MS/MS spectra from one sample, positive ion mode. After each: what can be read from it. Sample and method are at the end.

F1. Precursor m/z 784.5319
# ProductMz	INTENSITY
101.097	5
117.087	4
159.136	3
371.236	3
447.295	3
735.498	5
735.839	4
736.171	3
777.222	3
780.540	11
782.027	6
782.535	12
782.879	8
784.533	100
Unassigned. RT = 9.9 min

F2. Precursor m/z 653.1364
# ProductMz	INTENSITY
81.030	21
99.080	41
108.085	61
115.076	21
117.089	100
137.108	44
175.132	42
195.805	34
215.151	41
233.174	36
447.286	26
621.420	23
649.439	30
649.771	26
By mass alone: 115.076 C6H11O2+, 99.080 C6H11O+. RT = 9.5 min

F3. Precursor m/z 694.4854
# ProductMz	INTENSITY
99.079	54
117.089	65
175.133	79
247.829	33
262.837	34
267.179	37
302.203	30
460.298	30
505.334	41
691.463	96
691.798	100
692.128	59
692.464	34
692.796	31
No annotation. RT = 9.6 min

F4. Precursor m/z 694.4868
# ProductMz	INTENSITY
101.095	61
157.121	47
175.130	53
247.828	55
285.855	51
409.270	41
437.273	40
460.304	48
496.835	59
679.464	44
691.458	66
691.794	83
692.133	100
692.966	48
No annotation. RT = 9.6 min

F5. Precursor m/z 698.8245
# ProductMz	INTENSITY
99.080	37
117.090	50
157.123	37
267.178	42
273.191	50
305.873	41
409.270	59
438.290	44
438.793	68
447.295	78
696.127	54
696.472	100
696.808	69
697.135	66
By mass alone: 157.123 C9H17O2+, 99.080 C6H11O+. RT = 9.9 min

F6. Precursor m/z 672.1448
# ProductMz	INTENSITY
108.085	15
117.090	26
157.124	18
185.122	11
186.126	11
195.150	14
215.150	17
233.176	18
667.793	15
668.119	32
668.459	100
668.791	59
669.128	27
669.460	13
No confident match or formula. RT = 9.7 min

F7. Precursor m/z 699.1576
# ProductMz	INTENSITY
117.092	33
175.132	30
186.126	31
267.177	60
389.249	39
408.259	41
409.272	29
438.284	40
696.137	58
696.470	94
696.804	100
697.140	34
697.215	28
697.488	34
No confident match or formula. RT = 9.9 min

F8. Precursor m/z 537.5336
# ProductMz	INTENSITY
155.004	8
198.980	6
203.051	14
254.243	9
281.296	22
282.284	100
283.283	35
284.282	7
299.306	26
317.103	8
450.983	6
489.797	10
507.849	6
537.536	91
The ion is C34H69N2O2+. A better scan would help confirm this. RT = 10.3 min

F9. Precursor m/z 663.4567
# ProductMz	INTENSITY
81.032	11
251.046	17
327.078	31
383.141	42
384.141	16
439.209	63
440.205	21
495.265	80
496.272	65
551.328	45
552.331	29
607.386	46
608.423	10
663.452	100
[M+H]+ of C42H63O4P, probably Tris(2,4-di-tert-butylphenyl)phosphate, CC(C)(C)c1ccc(OP(=O)(Oc2ccc(C(C)(C)C)cc2C(C)(C)C)Oc2ccc(C(C)(C)C)cc2C(C)(C)C)c(C(C)(C)C)c1. Class: Organic phosphoric acids and derivatives. Confidence 0.80. RT = 10.0 min.
Fragment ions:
  663.452 C42H64O4P+ (precursor)
  551.328 C34H48O4P+ (loss of C8H16)
  496.272 C30H41O4P+•
  495.265 C30H40O4P+ (loss of C12H24)
  383.141 C22H24O4P+
  327.078 C18H16O4P+
  251.046 C12H12O4P+
Structure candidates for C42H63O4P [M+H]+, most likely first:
  Tris(2,4-di-tert-butylphenyl)phosphate, CC(C)(C)c1ccc(OP(=O)(Oc2ccc(C(C)(C)C)cc2C(C)(C)C)Oc2ccc(C(C)(C)C)cc2C(C)(C)C)c(C(C)(C)C)c1 0.80
  something else 0.20

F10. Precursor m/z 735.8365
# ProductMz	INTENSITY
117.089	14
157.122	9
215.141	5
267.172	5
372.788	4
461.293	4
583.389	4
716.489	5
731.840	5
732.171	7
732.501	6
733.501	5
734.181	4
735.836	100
By mass alone: 157.122 C9H17O2+. RT = 9.7 min

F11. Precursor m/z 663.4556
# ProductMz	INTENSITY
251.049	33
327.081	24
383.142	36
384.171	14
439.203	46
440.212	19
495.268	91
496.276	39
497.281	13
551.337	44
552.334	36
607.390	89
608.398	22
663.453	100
The ion is C42H64O4P+. A better scan would help confirm this. Confidence 0.94. RT = 10.1 min.
Fragment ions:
  663.453 C42H64O4P+ (precursor)
  608.398 C38H57O4P+•
  607.390 C38H56O4P+ (loss of C4H8)
  552.334 C34H49O4P+•
  440.212 C26H33O4P+•
  439.203 C26H32O4P+
  383.142 C22H24O4P+

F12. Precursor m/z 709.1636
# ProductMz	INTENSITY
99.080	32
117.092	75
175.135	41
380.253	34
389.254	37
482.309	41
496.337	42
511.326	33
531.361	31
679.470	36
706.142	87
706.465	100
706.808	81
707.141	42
Not annotated. RT = 9.5 min

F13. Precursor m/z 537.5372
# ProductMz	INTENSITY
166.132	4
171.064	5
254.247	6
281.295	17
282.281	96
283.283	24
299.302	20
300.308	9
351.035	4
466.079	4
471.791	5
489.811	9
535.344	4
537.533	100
Tentative composition C34H69N2O2+. A better scan would help confirm this. RT = 10.3 min

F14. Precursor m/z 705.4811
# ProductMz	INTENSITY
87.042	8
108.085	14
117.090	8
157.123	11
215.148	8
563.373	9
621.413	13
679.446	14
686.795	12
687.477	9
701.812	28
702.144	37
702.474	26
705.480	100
By mass alone: 157.123 C9H17O2+. RT = 9.9 min

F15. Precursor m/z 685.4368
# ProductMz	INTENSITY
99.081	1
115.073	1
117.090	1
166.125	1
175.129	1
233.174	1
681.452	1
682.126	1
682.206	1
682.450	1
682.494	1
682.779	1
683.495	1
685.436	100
The ion is C42H63NaO4P+. This ion alone may not settle the call. RT = 10.0 min

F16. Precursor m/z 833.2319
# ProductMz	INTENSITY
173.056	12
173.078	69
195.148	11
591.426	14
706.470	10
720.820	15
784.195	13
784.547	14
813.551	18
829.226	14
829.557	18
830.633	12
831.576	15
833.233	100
By mass alone: 173.056 C6H9N2O4+. RT = 10.0 min

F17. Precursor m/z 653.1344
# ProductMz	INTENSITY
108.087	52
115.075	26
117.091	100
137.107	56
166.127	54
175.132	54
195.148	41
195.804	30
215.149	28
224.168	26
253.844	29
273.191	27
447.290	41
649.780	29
By mass alone: 137.107 C8H13N2+, 117.091 C6H13O2+. RT = 9.5 min

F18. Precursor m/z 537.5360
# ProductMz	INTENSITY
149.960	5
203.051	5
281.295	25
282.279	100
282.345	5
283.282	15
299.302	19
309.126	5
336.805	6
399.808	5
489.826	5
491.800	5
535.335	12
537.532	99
Likely formula C34H68N2O2 ([M+H]+, ion C34H69N2O2+). Confidence 0.83. RT = 10.3 min.
Fragment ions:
  537.532 C34H69N2O2+ (precursor)
  282.279 C18H36NO+
  281.295 C18H37N2+
Structure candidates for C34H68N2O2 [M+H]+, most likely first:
  N-[2-(hexadecanoylamino)ethyl]hexadecanamide, CCCCCCCCCCCCCCCC(=O)NCCNC(=O)CCCCCCCCCCCCCCC 0.21
  2-hexyl-N-[2-(2-hexyldecanoylamino)ethyl]decanamide, CCCCCCCCC(CCCCCC)C(=O)NCCNC(=O)C(CCCCCC)CCCCCCCC 0.04
  something else 0.75
